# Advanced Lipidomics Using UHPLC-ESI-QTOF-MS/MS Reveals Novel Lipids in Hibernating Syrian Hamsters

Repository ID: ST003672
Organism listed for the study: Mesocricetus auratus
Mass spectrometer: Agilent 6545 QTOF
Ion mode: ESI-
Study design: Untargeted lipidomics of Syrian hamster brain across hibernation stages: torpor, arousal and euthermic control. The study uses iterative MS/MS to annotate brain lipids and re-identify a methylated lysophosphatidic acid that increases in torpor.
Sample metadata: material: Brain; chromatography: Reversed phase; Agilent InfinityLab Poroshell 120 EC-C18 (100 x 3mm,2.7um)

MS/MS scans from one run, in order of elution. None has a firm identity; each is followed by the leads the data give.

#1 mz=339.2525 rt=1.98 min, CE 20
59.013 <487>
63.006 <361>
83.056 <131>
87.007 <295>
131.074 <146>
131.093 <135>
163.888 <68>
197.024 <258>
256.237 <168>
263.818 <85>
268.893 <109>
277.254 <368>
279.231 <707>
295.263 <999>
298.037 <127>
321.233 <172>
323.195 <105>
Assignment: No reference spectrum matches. Formula candidates: C20H35O4- (44% of fragment height). Top candidate: [M-H]- of C20H36O4. Under C20H35O4-: assigned ions: 295.263 C19H35O2-, 279.231 C18H31O2-, 277.254 C19H33O-, 87.007 C3H3O3-, 59.013 C2H3O2-. Mass differences fit CO2 to 295.263, C2H4O2 to 279.231.

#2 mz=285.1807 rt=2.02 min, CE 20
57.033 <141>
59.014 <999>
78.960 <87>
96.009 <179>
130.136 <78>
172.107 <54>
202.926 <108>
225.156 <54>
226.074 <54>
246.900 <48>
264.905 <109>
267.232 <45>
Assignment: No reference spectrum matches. Formula candidates: C14H25N2O4- (50% of fragment height).

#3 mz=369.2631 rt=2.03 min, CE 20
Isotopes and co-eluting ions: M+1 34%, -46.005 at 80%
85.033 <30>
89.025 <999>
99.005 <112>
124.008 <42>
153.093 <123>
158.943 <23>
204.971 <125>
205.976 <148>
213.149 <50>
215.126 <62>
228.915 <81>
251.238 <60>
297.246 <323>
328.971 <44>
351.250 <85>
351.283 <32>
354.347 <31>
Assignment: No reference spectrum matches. Formula candidates: C21H37O5- (47% of fragment height). Under C21H37O5-: fragments: 351.250 C21H35O4-, 297.246 C18H33O3-, 251.238 C17H31O-, 213.149 C12H21O3-, 153.093 C9H13O2-, 89.025 C3H5O3-.

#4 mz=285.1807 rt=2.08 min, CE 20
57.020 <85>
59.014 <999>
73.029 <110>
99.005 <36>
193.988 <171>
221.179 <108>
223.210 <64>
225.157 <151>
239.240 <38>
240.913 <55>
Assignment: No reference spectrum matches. Formula candidates: C14H25N2O4- (46% of fragment height). Mass differences fit C2H4O2 to 225.157.

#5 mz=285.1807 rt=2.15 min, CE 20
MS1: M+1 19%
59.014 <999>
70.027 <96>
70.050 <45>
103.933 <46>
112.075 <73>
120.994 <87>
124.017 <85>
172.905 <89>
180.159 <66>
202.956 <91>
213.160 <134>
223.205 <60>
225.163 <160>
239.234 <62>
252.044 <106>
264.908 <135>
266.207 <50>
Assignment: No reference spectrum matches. Formula candidates: C14H25N2O4- (46% of fragment height).

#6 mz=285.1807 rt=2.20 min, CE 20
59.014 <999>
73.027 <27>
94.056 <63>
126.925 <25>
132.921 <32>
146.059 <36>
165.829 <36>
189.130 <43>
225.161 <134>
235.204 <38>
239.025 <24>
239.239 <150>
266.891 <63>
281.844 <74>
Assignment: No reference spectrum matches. Formula candidates: C14H25N2O4- (37% of fragment height). The spectrum may be mixed.

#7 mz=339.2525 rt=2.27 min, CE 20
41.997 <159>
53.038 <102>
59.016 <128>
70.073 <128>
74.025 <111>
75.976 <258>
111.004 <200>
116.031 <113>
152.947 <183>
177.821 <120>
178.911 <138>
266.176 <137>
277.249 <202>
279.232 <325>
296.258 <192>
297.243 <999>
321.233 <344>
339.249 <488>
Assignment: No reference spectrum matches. Formula: undetermined. Mass differences fit C2H2O to 297.243, C2H4O2 to 279.232. The spectrum may be mixed.

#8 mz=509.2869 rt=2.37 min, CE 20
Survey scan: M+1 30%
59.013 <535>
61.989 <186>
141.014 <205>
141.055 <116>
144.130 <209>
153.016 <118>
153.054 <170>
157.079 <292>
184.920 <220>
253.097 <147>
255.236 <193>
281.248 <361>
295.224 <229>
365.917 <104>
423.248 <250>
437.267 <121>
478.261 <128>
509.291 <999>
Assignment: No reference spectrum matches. Formula candidates: C26H41N2O8- (73% of fragment height).

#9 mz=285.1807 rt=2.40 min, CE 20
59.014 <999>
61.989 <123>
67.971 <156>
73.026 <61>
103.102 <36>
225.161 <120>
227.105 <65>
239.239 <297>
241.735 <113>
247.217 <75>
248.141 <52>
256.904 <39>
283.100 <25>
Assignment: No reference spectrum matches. Formula candidates: C14H25N2O4- (41% of fragment height). Mass differences fit C2H4O2 to 225.161.

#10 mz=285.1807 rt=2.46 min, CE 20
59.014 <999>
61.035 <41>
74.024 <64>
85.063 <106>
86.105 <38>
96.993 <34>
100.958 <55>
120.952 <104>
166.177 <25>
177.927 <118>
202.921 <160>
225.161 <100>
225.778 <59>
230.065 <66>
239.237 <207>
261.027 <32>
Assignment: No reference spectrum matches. Formula: undetermined. Mass differences fit C2H4O2 to 225.161.

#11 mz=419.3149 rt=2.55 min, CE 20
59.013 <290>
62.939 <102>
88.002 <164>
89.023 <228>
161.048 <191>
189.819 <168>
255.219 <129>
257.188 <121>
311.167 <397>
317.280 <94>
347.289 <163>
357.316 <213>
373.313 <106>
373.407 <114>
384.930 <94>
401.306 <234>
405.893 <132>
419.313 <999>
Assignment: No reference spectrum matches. Formula: undetermined. Mass differences fit H2O to 401.306.

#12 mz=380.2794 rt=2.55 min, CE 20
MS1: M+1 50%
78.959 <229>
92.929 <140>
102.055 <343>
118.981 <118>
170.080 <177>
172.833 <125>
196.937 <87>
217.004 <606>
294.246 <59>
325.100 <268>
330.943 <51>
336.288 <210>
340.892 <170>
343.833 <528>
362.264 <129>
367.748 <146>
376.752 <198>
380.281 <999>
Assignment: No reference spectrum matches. Formula: undetermined. Mass differences fit CO2 to 336.288.

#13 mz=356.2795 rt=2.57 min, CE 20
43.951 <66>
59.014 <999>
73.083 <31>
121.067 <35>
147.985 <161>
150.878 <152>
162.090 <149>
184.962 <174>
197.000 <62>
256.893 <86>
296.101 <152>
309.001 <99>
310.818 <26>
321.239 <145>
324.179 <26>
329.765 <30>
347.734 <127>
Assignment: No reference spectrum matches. Formula candidates: C20H38NO4- (28% of fragment height).

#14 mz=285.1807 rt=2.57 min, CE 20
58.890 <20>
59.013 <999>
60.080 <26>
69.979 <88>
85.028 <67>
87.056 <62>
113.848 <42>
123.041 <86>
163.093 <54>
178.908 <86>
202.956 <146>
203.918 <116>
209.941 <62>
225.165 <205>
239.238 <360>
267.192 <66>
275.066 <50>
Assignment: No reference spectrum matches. Formula: undetermined.

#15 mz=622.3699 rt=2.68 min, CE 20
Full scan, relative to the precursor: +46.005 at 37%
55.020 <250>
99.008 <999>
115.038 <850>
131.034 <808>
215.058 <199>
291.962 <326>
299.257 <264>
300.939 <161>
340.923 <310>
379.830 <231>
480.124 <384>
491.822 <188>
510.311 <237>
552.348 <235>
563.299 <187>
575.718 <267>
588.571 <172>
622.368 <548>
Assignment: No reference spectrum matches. Formula candidates: C30H57NO10P- (69% of fragment height). Mass differences fit C3H9N to 563.299.

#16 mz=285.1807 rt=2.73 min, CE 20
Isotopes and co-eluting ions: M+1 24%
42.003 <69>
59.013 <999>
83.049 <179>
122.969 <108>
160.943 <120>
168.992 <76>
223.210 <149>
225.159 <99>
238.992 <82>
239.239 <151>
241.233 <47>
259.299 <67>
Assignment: The ion is C14H25N2O4-. A better scan would help confirm this. (p = 0.97).
Peak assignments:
59.013: C2H3O2-
83.049: C5H7O-
225.159: C12H21N2O2-
Structure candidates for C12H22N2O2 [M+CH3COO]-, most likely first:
1,8-diazacyclotetradecane-2,7-dione, O=C1CCCCC(=O)NCCCCCCN1, p=20%
not listed, p=80%

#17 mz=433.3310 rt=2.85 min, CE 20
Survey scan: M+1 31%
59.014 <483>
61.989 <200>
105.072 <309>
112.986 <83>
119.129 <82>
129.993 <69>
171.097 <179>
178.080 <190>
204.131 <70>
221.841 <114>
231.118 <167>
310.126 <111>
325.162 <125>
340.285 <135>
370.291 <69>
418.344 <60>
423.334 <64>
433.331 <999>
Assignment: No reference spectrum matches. Formula: undetermined.

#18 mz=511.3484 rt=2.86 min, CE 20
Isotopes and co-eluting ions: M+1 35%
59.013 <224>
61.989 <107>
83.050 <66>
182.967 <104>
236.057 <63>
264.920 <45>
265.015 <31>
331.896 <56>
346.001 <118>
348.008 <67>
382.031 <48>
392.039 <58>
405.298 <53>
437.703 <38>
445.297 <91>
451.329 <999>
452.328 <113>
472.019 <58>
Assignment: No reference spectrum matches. Formula: undetermined. Mass differences fit C2H4O2 to 451.329.

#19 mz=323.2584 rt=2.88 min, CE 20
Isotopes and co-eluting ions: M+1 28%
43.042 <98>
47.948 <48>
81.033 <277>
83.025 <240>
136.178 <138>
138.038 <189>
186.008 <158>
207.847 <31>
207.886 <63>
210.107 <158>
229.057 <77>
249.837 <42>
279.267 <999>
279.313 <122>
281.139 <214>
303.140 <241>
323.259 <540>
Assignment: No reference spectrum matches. Formula candidates: C20H35O3- (24% of fragment height). Mass differences fit CO2 to 279.267.

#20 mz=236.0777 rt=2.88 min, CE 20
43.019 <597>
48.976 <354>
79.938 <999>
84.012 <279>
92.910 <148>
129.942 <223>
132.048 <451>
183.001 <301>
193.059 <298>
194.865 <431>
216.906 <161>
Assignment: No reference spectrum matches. Formula candidates: C9H18NO2S2- (55% of fragment height).

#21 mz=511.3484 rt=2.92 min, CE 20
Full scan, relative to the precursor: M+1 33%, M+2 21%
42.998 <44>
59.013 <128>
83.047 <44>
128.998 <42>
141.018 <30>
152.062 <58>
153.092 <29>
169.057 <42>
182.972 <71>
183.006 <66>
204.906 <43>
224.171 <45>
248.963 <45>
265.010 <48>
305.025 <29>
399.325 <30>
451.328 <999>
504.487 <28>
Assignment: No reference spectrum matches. Formula: undetermined. Mass differences fit C2H4O2 to 451.328.

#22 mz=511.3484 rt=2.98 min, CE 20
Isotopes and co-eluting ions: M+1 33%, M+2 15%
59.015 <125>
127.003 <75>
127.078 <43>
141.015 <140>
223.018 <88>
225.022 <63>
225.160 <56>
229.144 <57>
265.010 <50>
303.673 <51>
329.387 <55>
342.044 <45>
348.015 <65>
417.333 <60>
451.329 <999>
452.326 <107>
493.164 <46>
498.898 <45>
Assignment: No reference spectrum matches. Formula: undetermined. Mass differences fit C2H4O2 to 451.329.

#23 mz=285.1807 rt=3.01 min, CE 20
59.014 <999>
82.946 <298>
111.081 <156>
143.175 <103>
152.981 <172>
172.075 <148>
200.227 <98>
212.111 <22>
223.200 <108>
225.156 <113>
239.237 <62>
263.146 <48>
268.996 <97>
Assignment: The ion is C14H25N2O4-. A better scan would help confirm this. (p = 0.97).
Peak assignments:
59.014: C2H3O2-
111.081: C7H11O-
172.075: C11H10NO-
Structure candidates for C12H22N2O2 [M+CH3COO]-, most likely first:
1,8-diazacyclotetradecane-2,7-dione, O=C1CCCCC(=O)NCCCCCCN1, p=20%
not listed, p=80%

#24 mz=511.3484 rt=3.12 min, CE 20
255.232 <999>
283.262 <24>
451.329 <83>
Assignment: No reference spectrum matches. Formula candidates: C26H47N4O6- (82% of fragment height). The spectrum may be mixed.

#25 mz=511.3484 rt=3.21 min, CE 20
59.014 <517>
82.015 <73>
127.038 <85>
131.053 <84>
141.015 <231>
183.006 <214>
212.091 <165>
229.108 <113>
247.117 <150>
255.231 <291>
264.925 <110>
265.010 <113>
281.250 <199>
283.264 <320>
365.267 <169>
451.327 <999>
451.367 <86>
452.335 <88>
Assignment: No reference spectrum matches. Formula: undetermined. Mass differences fit C2H4O2 to 451.327.
